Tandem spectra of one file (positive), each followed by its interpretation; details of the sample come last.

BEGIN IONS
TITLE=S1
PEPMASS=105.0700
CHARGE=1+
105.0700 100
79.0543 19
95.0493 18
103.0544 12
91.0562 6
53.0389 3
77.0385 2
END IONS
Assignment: Ion formula C8H9+; adduct and structure open. Retention time: 981 s.

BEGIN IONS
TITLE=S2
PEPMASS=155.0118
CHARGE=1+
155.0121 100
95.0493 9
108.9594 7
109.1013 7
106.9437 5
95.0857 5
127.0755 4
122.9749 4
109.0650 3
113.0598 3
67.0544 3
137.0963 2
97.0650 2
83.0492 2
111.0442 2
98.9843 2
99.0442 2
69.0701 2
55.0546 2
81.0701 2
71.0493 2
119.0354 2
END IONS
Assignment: Ion formula probably C5H4ClN4+. Retention time: 965 s.

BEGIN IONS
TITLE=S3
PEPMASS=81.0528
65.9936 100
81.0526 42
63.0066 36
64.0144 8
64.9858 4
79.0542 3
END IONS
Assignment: Ion formula probably C5H6N+. The selected precursor is its M+1 isotope peak. Retention time: 967 s.

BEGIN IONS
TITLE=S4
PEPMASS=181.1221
181.1225 100 C11H17O2+ (precursor)
149.0235 71
121.1013 51 C9H13+ (loss of C2H4O2)
163.0391 40
163.1119 29 C11H15O+ (loss of H2O)
135.1170 24 C10H15+ (loss of CH2O2)
123.0805 21 C8H11O+ (loss of C3H6O)
107.0857 17 C8H11+ (loss of C3H6O2)
135.0806 14 C9H11O+ (loss of C2H6O)
93.0700 13 C7H9+ (loss of C4H8O2)
139.0755 12 C8H11O2+ (loss of C3H6)
84.9598 11
145.1013 7 C11H13+ (loss of 2 H2O)
139.1118 7 C9H15O+ (loss of C2H2O)
121.0650 7 C8H9O+ (loss of C3H8O)
163.0759 6
95.0857 5 C7H11+ (loss of C4H6O2)
81.0700 5 C6H9+
166.0780 5
83.0856 5 C6H11+ (loss of C5H6O2)
125.0600 5 C7H9O2+ (loss of C4H8)
109.1014 5 C8H13+ (loss of C3H4O2)
END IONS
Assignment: Ion formula C11H17O2+; adduct and structure open. (p = 0.99). Retention time: 967 s.

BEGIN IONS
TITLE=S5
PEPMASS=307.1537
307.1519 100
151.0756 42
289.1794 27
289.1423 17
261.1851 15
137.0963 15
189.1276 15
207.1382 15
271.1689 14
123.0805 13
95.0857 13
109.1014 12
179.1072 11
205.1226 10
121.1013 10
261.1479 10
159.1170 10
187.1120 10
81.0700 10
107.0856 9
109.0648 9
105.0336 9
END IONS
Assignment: Losses from the precursor: H2O to 289.1423, CH2O2 to 261.1479. Fragments with one fitting formula: 159.1170 C12H15+, 137.0963 C9H13O+, 123.0805 C8H11O+, 121.1013 C9H13+, 109.1014 C8H13+, 109.0648 C7H9O+, 107.0856 C8H11+, 95.0857 C7H11+, 81.0700 C6H9+. Retention time: 984 s.

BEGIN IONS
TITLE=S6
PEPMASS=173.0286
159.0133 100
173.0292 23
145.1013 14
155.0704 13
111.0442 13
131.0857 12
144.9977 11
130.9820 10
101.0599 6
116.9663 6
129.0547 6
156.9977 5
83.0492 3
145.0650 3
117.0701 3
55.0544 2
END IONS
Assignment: Losses from the precursor: C2H4 to 144.9977. Fragments with one fitting formula: 111.0442 C6H7O2+, 101.0599 C5H9O2+. Retention time: 985 s.

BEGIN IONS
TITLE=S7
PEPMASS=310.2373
275.2007 100 C18H27O2+ (loss of H2O + NH3)
293.2114 89 C18H29O3+ (loss of NH3)
109.1013 63 C8H13+
95.0856 36 C7H11+
292.2269 31 C18H30NO2+ (loss of H2O)
121.1013 27 C9H13+
99.0806 26 C6H11O+
133.1013 26 C10H13+
151.1120 24 C10H15O+
81.0700 24 C6H9+
137.0963 24 C9H13O+
125.0962 23 C8H13O+
107.0857 23 C8H11+
257.1901 22 C18H25O+ (loss of 2 H2O + NH3)
247.2057 19 C17H27O+ (loss of CH5NO2)
67.0544 18 C5H7+
163.1118 18 C11H15O+
93.0700 18 C7H9+
170.1176 16 C9H16NO2+
149.0962 16 C10H13O+
135.1170 16 C10H15+
145.1012 16 C11H13+
END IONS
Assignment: Ion formula C18H32NO3+; adduct and structure open. A better scan would help confirm this. (p = 0.96). Retention time: 990 s.

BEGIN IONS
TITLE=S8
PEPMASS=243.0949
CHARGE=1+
180.0632 100 C7H9F3NO+ (loss of CH5NO2)
197.0894 28 C7H12F3N2O+ (loss of CH2O2)
105.0336 19 C7H5O+
243.0953 11 C8H14F3N2O3+ (precursor)
215.1068 7
169.1013 3
187.1120 3
171.1171 2
END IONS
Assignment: [M+H]+ of C8H13F3N2O3; best candidate, uncertain: N(6)-trifluoroacetyl-lysine, NC(CCCCNC(=O)C(F)(F)F)C(=O)O. Likely class: Carboxylic acids and derivatives. (p = 0.62). Retention time: 988 s.
Structure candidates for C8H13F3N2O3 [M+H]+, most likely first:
  N(6)-trifluoroacetyl-lysine, NC(CCCCNC(=O)C(F)(F)F)C(=O)O (0.62)
  not listed (0.38)

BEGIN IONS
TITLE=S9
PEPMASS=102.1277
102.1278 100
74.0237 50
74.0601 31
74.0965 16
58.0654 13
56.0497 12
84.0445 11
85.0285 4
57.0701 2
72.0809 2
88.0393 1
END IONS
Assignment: C6H16N+; most likely C6H15N as [M+H]+. No structure assigned. Retention time: 972 s.

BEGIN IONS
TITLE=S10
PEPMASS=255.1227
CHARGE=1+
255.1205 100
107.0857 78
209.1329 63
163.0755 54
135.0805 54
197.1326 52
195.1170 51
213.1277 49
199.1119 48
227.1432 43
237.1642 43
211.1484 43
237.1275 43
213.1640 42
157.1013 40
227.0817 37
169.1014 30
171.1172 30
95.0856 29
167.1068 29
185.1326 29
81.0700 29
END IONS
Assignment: Ion formula probably C13H19O5+. A better scan would help confirm this. Retention time: 987 s.

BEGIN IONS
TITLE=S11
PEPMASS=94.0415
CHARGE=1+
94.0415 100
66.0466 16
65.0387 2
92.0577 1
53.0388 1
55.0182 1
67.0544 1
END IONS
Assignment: Losses from the precursor: CO to 66.0466. Fragments with one fitting formula: 65.0387 C5H5+, 55.0182 C3H3O+, 53.0388 C4H5+. Retention time: 986 s.

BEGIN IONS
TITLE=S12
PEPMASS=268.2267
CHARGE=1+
136.0620 100
125.0963 74 C8H13O+
99.0806 72 C6H11O+
251.2008 67 C16H27O2+ (loss of NH3)
81.0700 60 C6H9+
95.0857 59 C7H11+
109.1013 59 C8H13+
135.1168 57 C10H15+
121.1013 51 C9H13+
205.1953 44 C15H25+ (loss of CH5NO2)
71.0857 39 C5H11+
85.0649 38 C5H9O+
123.1170 35 C9H15+
57.0701 32 C4H9+
233.1904 32 C16H25O+ (loss of H2O + NH3)
67.0544 32 C5H7+
107.0857 31 C8H11+
149.1328 26 C11H17+
133.1013 26 C10H13+
69.0700 25 C5H9+
97.1013 24 C7H13+
215.1793 23 C16H23+ (loss of 2 H2O + NH3)
END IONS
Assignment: Ion formula C16H30NO2+; adduct and structure open. (p = 0.99). Retention time: 990 s.

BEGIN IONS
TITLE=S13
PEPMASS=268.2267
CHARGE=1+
136.0620 100
85.0649 63 C5H9O+
251.2011 53 C16H27O2+ (loss of NH3)
109.1014 42 C8H13+
81.0700 42 C6H9+
95.0856 42 C7H11+
125.0963 41 C8H13O+
133.1013 38 C10H13+
236.1619 36
57.0701 36 C4H9+
121.1013 30 C9H13+
233.1900 26 C16H25O+ (loss of H2O + NH3)
123.1169 25 C9H15+
67.0543 23 C5H7+
149.1325 21 C11H17+
215.1794 20 C16H23+ (loss of 2 H2O + NH3)
107.0857 19 C8H11+
135.1170 17 C10H15+
69.0700 16 C5H9+
97.1012 16 C7H13+
83.0855 14 C6H11+
93.0700 13 C7H9+
END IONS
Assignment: Ion formula probably C16H30NO2+. (p = 0.87). Retention time: 979 s.

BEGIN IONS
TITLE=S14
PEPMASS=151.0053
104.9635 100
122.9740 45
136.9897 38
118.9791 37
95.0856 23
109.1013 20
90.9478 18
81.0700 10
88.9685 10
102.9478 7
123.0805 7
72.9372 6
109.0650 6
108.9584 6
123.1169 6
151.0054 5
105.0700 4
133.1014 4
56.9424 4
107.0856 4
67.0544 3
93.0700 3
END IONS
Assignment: Likely inorganic or metal-containing ion. (p = 0.80). Retention time: 986 s.

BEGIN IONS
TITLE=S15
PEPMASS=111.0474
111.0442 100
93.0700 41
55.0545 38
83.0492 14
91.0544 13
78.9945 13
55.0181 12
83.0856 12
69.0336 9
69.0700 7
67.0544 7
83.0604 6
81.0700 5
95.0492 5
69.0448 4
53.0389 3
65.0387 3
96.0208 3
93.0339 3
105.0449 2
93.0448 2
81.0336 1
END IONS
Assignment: Unknown. Retention time: 987 s.

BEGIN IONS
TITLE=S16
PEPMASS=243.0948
180.0632 100 C7H9F3NO+ (loss of CH5NO2)
197.0897 28 C7H12F3N2O+ (loss of CH2O2)
243.0947 10 C8H14F3N2O3+ (precursor)
215.1068 2
END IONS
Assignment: [M+H]+ of C8H13F3N2O3; best candidate, uncertain: N(6)-trifluoroacetyl-lysine, NC(CCCCNC(=O)C(F)(F)F)C(=O)O. Likely class: Carboxylic acids and derivatives. (p = 0.64). Retention time: 966 s.
Structure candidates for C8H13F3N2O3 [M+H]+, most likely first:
  N(6)-trifluoroacetyl-lysine, NC(CCCCNC(=O)C(F)(F)F)C(=O)O (0.64)
  not listed (0.36)

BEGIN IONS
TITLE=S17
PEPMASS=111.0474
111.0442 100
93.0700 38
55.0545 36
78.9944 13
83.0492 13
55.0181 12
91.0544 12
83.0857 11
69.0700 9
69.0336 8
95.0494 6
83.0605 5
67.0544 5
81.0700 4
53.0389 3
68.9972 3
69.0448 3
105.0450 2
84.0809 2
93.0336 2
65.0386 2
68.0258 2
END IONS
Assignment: Unassigned. Retention time: 966 s.

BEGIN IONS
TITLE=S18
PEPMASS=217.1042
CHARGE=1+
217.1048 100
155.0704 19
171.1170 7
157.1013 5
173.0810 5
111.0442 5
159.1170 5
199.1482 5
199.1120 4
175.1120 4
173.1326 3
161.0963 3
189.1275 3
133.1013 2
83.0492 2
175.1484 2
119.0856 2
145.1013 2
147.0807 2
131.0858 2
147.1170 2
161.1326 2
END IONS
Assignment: Fragments with one fitting formula: 171.1170 C13H15+, 159.1170 C12H15+, 157.1013 C12H13+, 145.1013 C11H13+, 133.1013 C10H13+, 131.0858 C10H11+, 119.0856 C9H11+. Retention time: 992 s.

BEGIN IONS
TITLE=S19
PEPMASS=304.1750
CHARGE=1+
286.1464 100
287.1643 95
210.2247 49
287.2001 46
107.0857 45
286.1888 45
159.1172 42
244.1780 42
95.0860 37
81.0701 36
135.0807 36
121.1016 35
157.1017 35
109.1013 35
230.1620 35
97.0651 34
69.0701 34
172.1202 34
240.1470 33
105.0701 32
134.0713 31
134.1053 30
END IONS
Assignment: Ion formula probably C14H26NO6+. A better scan would help confirm this. Retention time: 987 s.

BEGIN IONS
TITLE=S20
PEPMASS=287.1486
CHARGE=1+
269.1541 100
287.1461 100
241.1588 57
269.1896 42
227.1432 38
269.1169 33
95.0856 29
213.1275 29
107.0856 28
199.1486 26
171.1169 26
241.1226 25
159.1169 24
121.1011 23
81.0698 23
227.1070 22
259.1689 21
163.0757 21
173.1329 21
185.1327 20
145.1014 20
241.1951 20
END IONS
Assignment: Ion formula probably C14H23O6+. This spectrum alone may not be enough to confirm it. Retention time: 987 s.

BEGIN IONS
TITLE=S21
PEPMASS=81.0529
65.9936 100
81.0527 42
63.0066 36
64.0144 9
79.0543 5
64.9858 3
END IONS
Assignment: Ion formula probably C5H6N+. The selected precursor is its M+1 isotope peak. Retention time: 978 s.

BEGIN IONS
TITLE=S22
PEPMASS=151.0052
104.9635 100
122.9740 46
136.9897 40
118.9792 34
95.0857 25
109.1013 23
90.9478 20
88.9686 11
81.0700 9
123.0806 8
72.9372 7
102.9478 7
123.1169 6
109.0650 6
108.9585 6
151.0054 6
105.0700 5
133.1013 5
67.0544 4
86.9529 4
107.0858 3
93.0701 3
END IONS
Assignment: Likely inorganic or metal-containing ion. (p = 0.80). Retention time: 976 s.

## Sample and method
Acquired on: Q Exactive HF
Method: LC-HRMS Q Exactive HF, positive mode
Material: river surface water
Extract: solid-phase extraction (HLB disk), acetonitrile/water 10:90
Setting: river, Luxembourg monitoring
Dataset: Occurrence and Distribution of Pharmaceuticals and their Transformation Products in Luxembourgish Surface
